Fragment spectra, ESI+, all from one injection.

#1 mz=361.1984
(136.0620 100) C5H6N5+
(361.1979 59) C17H25N6O3+ (precursor)
(175.1194 50) C6H15N4O2+
(70.0655 22) C4H8N+
(129.1026 13) C6H13N2O+
(159.0919 12) C10H11N2+
(60.0562 9)
(97.0285 8) C5H5O2+
(84.0442 8) C4H6NO+
(86.0965 8) C5H12N+
Assignment: Ion C17H25N6O3+, likely [M+H]+ of C17H24N6O3; structure open. Class: Carboxylic acids and derivatives. This scan alone may not settle the call. Retention 0.5 min.
Candidates for C17H24N6O3 [M+H]+, with the chance of each: tryptophylarginine, NC(N)=NCCCC(NC(=O)C(N)Cc1c[nH]c2ccccc12)C(=O)O, p=0.45 | N=C(N)NCCCC(N)C(=O)NC(Cc1c[nH]c2ccccc12)C(=O)O, p=0.08 | something else, p=0.47

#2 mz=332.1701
(85.0287 100) C4H5O2+
(332.1710 83) C15H26NO7+ (precursor)
(159.0278 53)
(171.0656 43) C8H11O4+
(129.1021 22)
(135.0443 20) C8H7O2+
(151.0481 20)
(169.0581 18)
(255.0873 18) C12H15O6+ loss of C3H11NO
(107.0492 17) C7H7O+
Assignment: Likely the lipid CAR 8:2;O3 (C15H25NO7, [M+H]+). Retention 0.5 min.

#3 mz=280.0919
(221.0190 100) C5H11NaO6P+ (piece *CCOP(=O)([O-])OCC(O)CO)
(104.1071 81) C5H14NO+ choline
(120.0810 78) C8H10N+
(70.0655 74) C4H8N+
(280.0929 32) C8H20NNaO6P+ (precursor)
(86.0966 17) C5H12N+
(84.0812 4) C5H10N+
(71.0686 4)
(174.9701 4)
(233.8894 3)
Assignment: [M+Na]+ of C8H20NO6P, probably Glycero-3-phosphocholine, C[N+](C)(C)CCOP(=O)([O-])OCC(O)CO. Retention 0.5 min.
Candidates for C8H20NO6P [M+Na]+, with the chance of each: Glycero-3-phosphocholine, C[N+](C)(C)CCOP(=O)([O-])OCC(O)CO, p=0.86 | beta-glycerylphosphocholine, C[N+](C)(C)CCOP(=O)([O-])OC(CO)CO, p=0.04 | something else, p=0.10

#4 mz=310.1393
(136.0760 100) C8H10NO+
(84.0446 81) C4H6NO+
(292.1291 71) C14H18N3O4+ loss of H2O
(83.0607 70) C4H7N2+
(182.0815 64) C9H12NO3+
(213.1238 52) C10H17N2O3+ loss of C4H3NO2
(70.0656 52) C4H8N+
(76.0219 51)
(247.1079 50) C13H15N2O3+ loss of CH5NO2
(78.0176 46)
Assignment: Tentatively Gln-Tyr, NC(=O)CCC(N)C(=O)NC(Cc1ccc(O)cc1)C(=O)O or a related isomer (C14H19N3O5, [M+H]+). Class: Carboxylic acids and derivatives. Retention 0.4 min.
Candidates for C14H19N3O5 [M+H]+, with the chance of each: Gln-Tyr, NC(=O)CCC(N)C(=O)NC(Cc1ccc(O)cc1)C(=O)O, p=0.69 | NC(=O)CCC(N)C(=O)OC(=O)C(N)Cc1ccc(O)cc1, p=0.04 | something else, p=0.27

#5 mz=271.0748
(152.0709 100) C8H10NO2+
(271.0748 41) C11H15N2O4S+ (precursor)
(176.0948 27) C10H12N2O+•
(150.0553 20) C8H8NO2+
(227.0856 19) C10H15N2O2S+ loss of CO2
(134.0602 18) C8H8NO+
(219.0771 18) C11H11N2O3+ loss of H4OS
(139.0506 17) C6H7N2O2+
(237.0878 11) C11H13N2O4+ loss of H2S
(137.0461 10)
Assignment: Tentative composition C11H15N2O4S+. Retention 0.5 min.
Candidates for C11H14N2O4S [M+H]+, with the chance of each: Cc1ncc(CO)c(C2NC(C(=O)O)CS2)c1O, p=0.50 | something else, p=0.50

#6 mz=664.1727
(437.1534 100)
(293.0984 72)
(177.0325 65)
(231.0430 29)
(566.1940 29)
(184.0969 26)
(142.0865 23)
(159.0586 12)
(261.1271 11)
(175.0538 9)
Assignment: Small ions: 142.0865 C7H12NO2+. No formula scored well. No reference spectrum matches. Retention 0.5 min.

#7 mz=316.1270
(316.1263 100) C14H19N3NaO4+ (precursor)
(169.0583 45) C5H10N2NaO3+
(151.0482 36) C5H8N2NaO2+
(129.1024 35) C6H13N2O+
(70.0654 33) C4H8N+
(84.0809 28) C5H10N+
(152.0321 22) C5H7NNaO3+
(88.0395 21) C3H6NO2+
(214.9628 12)
(86.0967 9) C5H12N+
Assignment: Likely Phe-Gln, NC(=O)CCC(NC(=O)C(N)Cc1ccccc1)C(=O)O or a close isomer (C14H19N3O4, [M+Na]+). Class: Carboxylic acids and derivatives. Retention 0.5 min.
Candidates for C14H19N3O4 [M+Na]+, with the chance of each: Phe-Gln, NC(=O)CCC(NC(=O)C(N)Cc1ccccc1)C(=O)O, p=0.87 | something else, p=0.13

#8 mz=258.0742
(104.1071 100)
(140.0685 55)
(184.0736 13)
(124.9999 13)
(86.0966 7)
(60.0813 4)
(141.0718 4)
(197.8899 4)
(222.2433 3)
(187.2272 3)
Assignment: Precursor loses C2H2O3 to 184.0736. Small ions: 104.1071 C5H14NO+, 86.0966 C5H12N+. Possible markers: 104.1071 (choline). No formula scored well. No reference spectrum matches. Retention 0.5 min.

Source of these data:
Sample origin: Mus musculus
MS platform: Q Exactive
Method: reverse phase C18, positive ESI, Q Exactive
Extract: methanol-water (1:1)
Material: pancreas
Data set: ABX 3D Mouse Plates 1-16
